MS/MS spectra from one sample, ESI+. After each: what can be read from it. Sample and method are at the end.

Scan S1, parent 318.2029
114.091   31 | 132.102   40 "C6H14NO2+" | 159.113   1000 "C7H15N2O2+" | 160.116   45 | 173.129   652 "C8H17N2O2+" | 174.132   35 | 187.108   234 "C8H15N2O3+" | 201.123   127 "C9H17N2O3+" | 231.170   34
Call: C14H28N3O5+; most likely C14H27N3O5 as [M+H]+. No structure assigned. Likely class: Carboxylic acids and derivatives. Estimated probability 1.00. Retention time: 111 s.
Structure candidates for C14H27N3O5 [M+H]+, most likely first: Ser-Val-Leu, CC(C)CC(NC(=O)C(NC(=O)C(N)CO)C(C)C)C(=O)O (25%); Ser-Val-Ile, CCC(C)C(NC(=O)C(NC(=O)C(N)CO)C(C)C)C(=O)O (12%); something else (63%)

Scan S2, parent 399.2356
129.102   80 | 164.107   75 "C10H14NO+" | 180.102   112 "C10H14NO2+" | 182.118   78 "C10H16NO2+" | 195.149   141 "C11H19N2O+" | 225.124   89 "C11H17N2O3+" | 226.107   76 "C11H16NO4+" | 237.121   96 "C10H15N5O2+•" | 241.155   231 "C12H21N2O3+" | 261.121   82 | 268.141   105 "C11H18N5O3+" | 279.132   342 "C12H17N5O3+•" | 286.151   612 "C11H20N5O4+" | 399.236   1000 "precursor"
Call: Best ion formula, uncertain: C17H31N6O5+. Estimated probability 0.64. Retention time: 111 s.

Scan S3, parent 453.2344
110.071   162 "C5H8N3+" | 120.081   62 | 129.102   234 | 136.076   100 "C8H10NO+" | 153.139   813 "C9H17N2+" | 156.077   153 "C6H10N3O2+" | 181.134   830 "C10H17N2O+" | 209.129   1000 "C11H17N2O2+" | 210.132   78 | 227.139   73 "C11H19N2O3+" | 245.113   104 "C10H17N2O5+" | 257.113   343 "C11H17N2O5+" | 339.186   86 | 435.243   56
Call: C21H33N4O7+; most likely C21H32N4O7 as [M+H]+. No structure assigned. Estimated probability 0.84. Retention time: 112 s.

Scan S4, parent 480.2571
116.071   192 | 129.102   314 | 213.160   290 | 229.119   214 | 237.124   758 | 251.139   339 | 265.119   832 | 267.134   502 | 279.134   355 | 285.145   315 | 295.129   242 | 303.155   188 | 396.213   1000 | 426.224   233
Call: Small ions: 116.071 C5H10NO2+. Retention time: 112 s.

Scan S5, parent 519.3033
110.071   208 "C5H8N3+" | 129.102   792 | 147.113   438 "C6H15N2O2+" | 183.149   281 "C10H19N2O+" | 211.144   204 "C11H19N2O2+" | 214.108   233 "C10H16NO4+" | 225.124   439 "C11H17N2O3+" | 245.114   206 "C10H17N2O5+" | 357.250   935 "C17H33N4O4+" | 381.250   533 "C19H33N4O4+" | 435.261   315 | 447.261   431 | 465.271   1000 "C23H37N4O6+" | 483.282   318 "C23H39N4O7+"
Call: C23H43N4O9+; most likely C23H42N4O9 as [M+H]+. No structure assigned. Estimated probability 0.87. Retention time: 112 s.

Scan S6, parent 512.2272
110.071   129 "C5H8N3+" | 116.071   167 "C5H10NO2+" | 129.102   136 | 150.059   196 "C5H12NO2S+" | 173.129   560 "C8H17N2O2+" | 197.129   241 "C10H17N2O2+" | 201.124   461 "C9H17N2O3+" | 215.139   1000 "C10H19N2O3+" | 225.124   223 "C11H17N2O3+" | 243.134   465 "C11H19N2O4+" | 249.127   193 | 255.134   96 "C12H19N2O4+" | 281.150   94 "C14H21N2O4+" | 299.161   218 "C14H23N2O5+"
Call: C20H38N3O10S+; most likely C20H37N3O10S as [M+H]+. No structure assigned. Estimated probability 0.87. Retention time: 112 s.

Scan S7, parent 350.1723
104.053   44 | 116.071   57 "C5H10NO2+" | 120.081   169 | 129.102   197 | 150.059   154 | 157.097   169 "C7H13N2O2+" | 166.087   79 "C9H12NO2+" | 173.129   1000 "C8H17N2O2+" | 185.092   203 "C8H13N2O3+" | 201.124   218 "C9H17N2O3+" | 237.091   146 "C16H13O2+" | 253.119   117 "C12H17N2O4+" | 253.153   46 | 350.172   62 "precursor"
Call: Tentatively Pro-Ser-Phe, O=C(O)C(Cc1ccccc1)NC(=O)C(CO)NC(=O)C1CCCN1 or a related isomer (C17H23N3O5, [M+H]+). Likely class: Polypeptides. Estimated probability 0.51. Retention time: 113 s.
Structure candidates for C17H23N3O5 [M+H]+, most likely first: Pro-Ser-Phe, O=C(O)C(Cc1ccccc1)NC(=O)C(CO)NC(=O)C1CCCN1 (35%); something else (65%)

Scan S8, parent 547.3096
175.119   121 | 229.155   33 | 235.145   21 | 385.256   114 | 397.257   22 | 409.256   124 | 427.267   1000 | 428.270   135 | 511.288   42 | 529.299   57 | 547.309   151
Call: Mass differences fit C6H10O5 to 385.256. Retention time: 113 s.

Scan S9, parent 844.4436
129.102   90 | 227.103   306 "C10H15N2O4+" | 230.114   104 "C9H16N3O4+" | 258.145   112 "C11H20N3O4+" | 275.172   94 "C11H23N4O4+" | 310.140   137 | 328.151   232 | 376.220   364 | 438.199   106 | 456.210   207 | 584.305   154 | 602.315   1000 | 603.319   181 | 844.442   727 "precursor"
Call: Best ion formula, uncertain: C36H62N9O14+. Estimated probability 0.68. Retention time: 114 s.

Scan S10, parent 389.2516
129.102   156 | 132.102   57 "C6H14NO2+" | 143.118   57 "C7H15N2O+" | 148.061   87 "C5H10NO4+" | 230.139   61 "C11H20NO4+" | 241.130   158 "C10H17N4O3+" | 243.134   117 "C11H19N2O4+" | 258.156   94 "C10H20N5O3+" | 276.167   876 "C10H22N5O4+" | 277.171   67 | 323.197   183 | 345.225   55 "C14H29N6O4+" | 353.207   64 | 389.251   1000 "precursor"
Call: C16H33N6O5+; most likely C16H32N6O5 as [M+H]+. No structure assigned. Likely class: Polypeptides. This scan alone may not settle the call. Estimated probability 0.89. Retention time: 114 s.

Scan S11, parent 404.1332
110.071   26 | 120.081   26 | 129.102   140 | 136.062   1000 "C5H6N5+" | 137.065   27 | 164.995   23 | 212.092   26 | 213.016   114 "C5H10O7P+" | 240.135   69 "C11H18N3O3+" | 341.135   39 | 404.134   48 "precursor"
Call: C14H23N5O7P+; most likely C14H22N5O7P as [M+H]+. No structure assigned. Likely class: Purine nucleotides. Estimated probability 0.88. Retention time: 116 s.
Structure candidates for C14H22N5O7P [M+H]+, most likely first: CCCCOC1C(OP(=O)(O)O)C(CO)OC1n1cnc2c(N)ncnc21 (in silico) (7%); B-Factor, CCCCOP(=O)(O)OC1C(CO)OC(n2cnc3c(N)ncnc32)C1O (6%); CCCCOP(=O)(O)OC1C(O)C(CO)OC1n1cnc2c(N)ncnc21 (in silico) (3%); something else (84%)

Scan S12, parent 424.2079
116.071   66 "C5H10NO2+" | 129.102   124 | 136.076   219 "C8H10NO+" | 182.081   129 "C9H12NO3+" | 213.124   833 "C10H17N2O3+" | 214.127   137 | 215.139   1000 "C10H19N2O3+" | 216.143   82 | 243.134   466 "C11H19N2O4+" | 247.108   104 "C13H15N2O3+" | 249.160   153 "C14H21N2O2+" | 293.114   367 "C14H17N2O5+" | 305.150   70 "C16H21N2O4+" | 389.171   87 "C20H25N2O6+"
Call: Tentatively Ile-Tyr-Glu, CCC(C)C(N)C(=O)NC(Cc1ccc(O)cc1)C(=O)NC(CCC(=O)O)C(=O)O or a related isomer (C20H29N3O7, [M+H]+). Estimated probability 0.52. Retention time: 116 s.

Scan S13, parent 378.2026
112.076   173 "C6H10NO+" | 136.076   200 "C8H10NO+" | 201.124   101 "C9H17N2O3+" | 215.139   1000 "C10H19N2O3+" | 216.143   88 | 233.129   307 "C13H17N2O2+" | 257.150   283 "C12H21N2O4+" | 258.154   78 | 261.124   151 "C14H17N2O3+" | 279.134   125 "C14H19N2O4+" | 297.054   68 | 341.171   192 | 342.175   86 | 378.203   103 "precursor"
Call: Tentatively Tyr-Pro-Val, CC(C)C(NC(=O)C1CCCN1C(=O)C(N)Cc1ccc(O)cc1)C(=O)O or a related isomer (C19H27N3O5, [M+H]+). Estimated probability 0.51. Retention time: 117 s.
Structure candidates for C19H27N3O5 [M+H]+, most likely first: Tyr-Pro-Val, CC(C)C(NC(=O)C1CCCN1C(=O)C(N)Cc1ccc(O)cc1)C(=O)O (14%); something else (86%)

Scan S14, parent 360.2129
102.055   159 "C4H8NO2+" | 118.086   479 "C5H12NO2+" | 129.102   477 | 132.102   996 "C6H14NO2+" | 158.097   352 "C11H12N+" | 183.113   819 "C9H15N2O2+" | 183.149   303 "C10H19N2O+" | 185.165   580 "C10H21N2O+" | 197.129   456 "C10H17N2O2+" | 201.124   1000 "C9H17N2O3+" | 211.108   236 "C10H15N2O3+" | 213.160   144 "C11H21N2O2+" | 215.139   601 "C10H19N2O3+" | 229.119   171 "C10H17N2O4+"
Call: Tentatively Glu-Val-Leu, CC(C)CC(NC(=O)C(NC(=O)C(N)CCC(=O)O)C(C)C)C(=O)O or a related isomer (C16H29N3O6, [M+H]+). Estimated probability 0.50. Retention time: 117 s.

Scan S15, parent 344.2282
129.102   25 | 133.086   1000 "C6H13O3+" | 134.089   39 | 136.076   49 | 177.112   264 "C8H17O4+" | 195.123   20 | 214.119   26 | 221.139   36 | 239.149   51 "C10H23O6+" | 283.176   57 "C12H27O7+" | 327.202   327 "C14H31O8+" | 328.205   31
Call: Likely heptaethylene glycol, OCCOCCOCCOCCOCCOCCOCCO (C14H30O8, [M+NH4]+). Likely class: Organooxygen compounds. Estimated probability 0.80. Retention time: 118 s.
Structure candidates for C14H30O8 [M+NH4]+, most likely first: heptaethylene glycol, OCCOCCOCCOCCOCCOCCOCCO (80%); something else (20%)

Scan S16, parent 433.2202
120.081   62 | 129.102   76 | 166.087   66 "C9H12NO2+" | 198.091   30 "C13H12NO+" | 209.092   49 "C10H13N2O3+" | 225.124   45 "C11H17N2O3+" | 240.146   42 "C10H18N5O2+" | 243.134   39 "C11H19N2O4+" | 251.114   65 "C11H15N4O3+" | 268.141   139 "C11H18N5O3+" | 286.151   693 "C11H20N5O4+" | 287.155   42 | 405.225   61 "C19H29N6O4+" | 433.220   1000 "precursor"
Call: C20H29N6O5+; most likely C20H28N6O5 as [M+H]+. No structure assigned. Likely class: Polypeptides. Estimated probability 0.86. Retention time: 118 s.

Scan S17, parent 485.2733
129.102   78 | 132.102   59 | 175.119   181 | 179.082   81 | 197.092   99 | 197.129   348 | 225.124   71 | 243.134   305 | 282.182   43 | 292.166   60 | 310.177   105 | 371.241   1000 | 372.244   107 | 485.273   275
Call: Small ions: 132.102 C6H14NO2+. Retention time: 118 s.

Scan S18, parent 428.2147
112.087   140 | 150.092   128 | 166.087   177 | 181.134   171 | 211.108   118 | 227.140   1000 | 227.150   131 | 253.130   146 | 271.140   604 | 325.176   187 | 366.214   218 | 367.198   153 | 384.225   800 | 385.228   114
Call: Candidate ion formulas, none certain: C18H30N5O7+ (96% of fragment height). Mass differences fit CO2 to 384.225. Small ions: 150.092 C9H12NO+, 112.087 C5H10N3+. Retention time: 119 s.

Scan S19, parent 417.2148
129.102   148 | 153.102   383 "C8H13N2O+" | 156.077   80 "C6H10N3O2+" | 173.092   1000 "C7H13N2O3+" | 187.072   122 "C7H11N2O4+" | 189.124   105 "C8H17N2O3+" | 201.106   564 "C9H17N2OS+" | 217.134   389 "C13H17N2O+" | 229.101   624 | 231.171   86 "C11H23N2O3+" | 245.130   176 | 311.160   112 "C15H23N2O5+" | 320.162   70 | 417.217   125 "precursor"
Call: Best ion formula, uncertain: C18H33N4O5S+. This scan alone may not settle the call. Estimated probability 0.56. Retention time: 121 s.

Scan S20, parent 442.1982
116.071   72 "C5H10NO2+" | 129.102   115 | 136.076   346 "C8H10NO+" | 169.134   80 "C9H17N2O+" | 182.082   57 "C9H12NO3+" | 197.129   53 "C10H17N2O2+" | 228.135   87 "C10H18N3O3+" | 233.129   1000 "C13H17N2O2+" | 234.132   97 | 245.114   345 "C10H17N2O5+" | 246.117   65 | 261.124   251 "C14H17N2O3+" | 279.134   443 "C14H19N2O4+" | 345.145   176 "C18H21N2O5+"
Call: Tentatively Pro-Tyr-Tyr, O=C(O)C(Cc1ccc(O)cc1)NC(=O)C(Cc1ccc(O)cc1)NC(=O)C1CCCN1 or a related isomer (C23H27N3O6, [M+H]+). Likely class: Polypeptides. Estimated probability 0.52. Retention time: 121 s.
Structure candidates for C23H27N3O6 [M+H]+, most likely first: Pro-Tyr-Tyr, O=C(O)C(Cc1ccc(O)cc1)NC(=O)C(Cc1ccc(O)cc1)NC(=O)C1CCCN1 (38%); something else (62%)

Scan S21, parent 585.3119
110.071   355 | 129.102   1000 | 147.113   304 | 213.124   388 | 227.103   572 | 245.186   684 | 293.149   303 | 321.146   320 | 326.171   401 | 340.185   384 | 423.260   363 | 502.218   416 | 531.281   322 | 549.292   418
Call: Mass differences fit 2 H2O to 549.292, 3 H2O to 531.281, C6H10O5 to 423.260. Small ions: 147.113 C6H15N2O2+, 110.071 C5H8N3+. Retention time: 122 s.

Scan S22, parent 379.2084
114.091   941 "C6H12NO+" | 120.081   36 | 129.102   51 | 136.076   65 "C8H10NO+" | 160.097   53 "C7H14NO3+" | 213.160   156 "C11H21N2O2+" | 215.139   75 "C10H19N2O3+" | 217.155   279 "C10H21N2O3+" | 235.144   47 "C13H19N2O2+" | 241.155   59 "C12H21N2O3+" | 259.166   1000 "C12H23N2O4+" | 260.169   94 | 295.166   258 "C15H23N2O4+" | 343.188   38
Call: C16H31N2O8+; most likely C16H30N2O8 as [M+H]+. No structure assigned. Estimated probability 0.77. Retention time: 122 s.

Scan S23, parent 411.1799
114.092   1000 "C6H12NO+" | 129.102   89 | 136.076   48 "C8H10NO+" | 150.059   220 "C5H12NO2S+" | 192.069   96 "C7H14NO3S+" | 201.124   59 "C9H17N2O3+" | 213.124   75 "C10H17N2O3+" | 245.132   186 "C11H21N2O2S+" | 249.127   232 "C10H21N2O3S+" | 273.127   67 "C12H21N2O3S+" | 291.138   792 "C12H23N2O4S+" | 292.141   59 | 327.138   194 "C15H23N2O4S+" | 357.148   71 "C16H25N2O5S+"
Call: C16H31N2O8S+; most likely C16H30N2O8S as [M+H]+. No structure assigned. Estimated probability 0.71. Retention time: 123 s.

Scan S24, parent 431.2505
116.071   332 "C5H10NO2+" | 120.081   525 | 129.102   1000 | 162.092   637 "C10H12NO+" | 163.095   523 | 171.113   986 "C8H15N2O2+" | 185.165   313 "C10H21N2O+" | 199.108   964 "C9H15N2O3+" | 215.140   649 "C10H19N2O3+" | 233.150   764 "C10H21N2O4+" | 300.156   352 "C13H22N3O5+" | 310.148   332 | 330.203   590 "C15H28N3O5+" | 431.251   504 "precursor"
Call: C19H35N4O7+; most likely C19H34N4O7 as [M+H]+. No structure assigned. Estimated probability 0.83. Retention time: 124 s.

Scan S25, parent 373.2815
116.071   41 "C5H10NO2+" | 129.102   1000 | 130.086   55 "C6H12NO2+" | 147.077   47 "C5H11N2O3+" | 147.113   125 "C6H15N2O2+" | 197.165   91 "C11H21N2O+" | 199.181   62 "C11H23N2O+" | 215.139   99 "C10H19N2O3+" | 225.124   220 | 242.187   147 "C12H24N3O2+" | 243.134   89 "C11H19N2O4+" | 260.197   239 "C12H26N3O3+" | 279.098   45 | 373.281   98 "precursor"
Call: Tentatively Lys-Ile-Leu, CCC(C)C(NC(=O)C(N)CCCCN)C(=O)NC(CC(C)C)C(=O)O or a related isomer (C18H36N4O4, [M+H]+). Likely class: Polypeptides. Estimated probability 0.52. Retention time: 124 s.

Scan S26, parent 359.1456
129.102   535 | 132.102   632 "C6H14NO2+" | 138.055   421 "C7H8NO2+" | 181.061   353 "C8H9N2O3+" | 182.045   427 "C8H8NO4+" | 183.149   421 "C10H19N2O+" | 185.165   463 | 200.056   323 "C8H10NO5+" | 201.124   479 "C9H17N2O3+" | 215.139   521 "C10H19N2O3+" | 227.067   337 "C9H11N2O5+" | 249.124   343 "C13H17N2O3+" | 251.139   382 "C13H19N2O3+" | 295.129   1000 "C14H19N2O5+"
Call: Best ion formula, uncertain: C15H23N2O8+. Estimated probability 0.52. Retention time: 126 s.

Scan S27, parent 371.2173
103.039   341 "C4H7O3+" | 116.071   244 "C5H10NO2+" | 129.066   486 "C5H9N2O2+" | 129.102   522 | 132.102   283 "C6H14NO2+" | 136.076   260 "C8H10NO+" | 164.107   376 "C10H14NO+" | 196.133   263 "C11H18NO2+" | 197.165   356 "C11H21N2O+" | 208.097   329 "C11H14NO3+" | 210.113   254 "C11H16NO3+" | 240.098   363 | 323.197   1000 "C17H27N2O4+" | 353.207   249 "C18H29N2O5+"
Call: The ion is C18H31N2O6+. This scan alone may not settle the call. Estimated probability 0.96. Retention time: 127 s.

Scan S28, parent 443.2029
121.065   52 "C8H9O+" | 136.076   327 "C8H10NO+" | 160.076   58 "C10H10NO+" | 178.086   1000 "C10H12NO2+" | 179.090   66 | 229.155   42 "C11H21N2O3+" | 236.128   41 "C13H18NO3+" | 264.123   85 "C14H18NO4+" | 277.155   88 "C15H21N2O3+" | 281.150   255 "C14H21N2O4+" | 305.150   40 "C16H21N2O4+" | 323.160   627 "C16H23N2O5+" | 324.164   74 | 359.161   228 "C19H23N2O5+"
Call: C20H31N2O9+; most likely C20H30N2O9 as [M+H]+. No structure assigned. Estimated probability 0.88. Retention time: 127 s.

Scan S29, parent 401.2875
129.102   29 | 175.119   143 "C6H15N4O2+" | 229.155   26 | 241.130   27 | 253.166   163 "C12H21N4O2+" | 270.193   88 "C12H24N5O2+" | 271.141   26 | 271.177   100 "C12H23N4O3+" | 288.203   944 "C12H26N5O3+" | 289.151   157 | 289.207   45 | 366.250   25 | 384.261   39 "C18H34N5O4+" | 401.288   1000 "precursor"
Call: Likely leucylisoleucylarginine, CCC(C)C(NC(=O)C(N)CC(C)C)C(=O)NC(CCCN=C(N)N)C(=O)O or a close isomer (C18H36N6O4, [M+H]+). Likely class: Polypeptides. Estimated probability 0.74. Retention time: 127 s.

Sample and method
MS platform: Q Exactive
Study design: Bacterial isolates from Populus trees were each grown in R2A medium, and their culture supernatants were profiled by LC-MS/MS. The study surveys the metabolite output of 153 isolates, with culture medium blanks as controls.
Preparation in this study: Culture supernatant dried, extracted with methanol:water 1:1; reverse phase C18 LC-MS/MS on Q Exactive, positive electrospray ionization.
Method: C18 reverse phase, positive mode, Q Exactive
Extract: methanol-water (1:1)
Run type: medium control
Dataset: Populus trees 153 microbial isolates
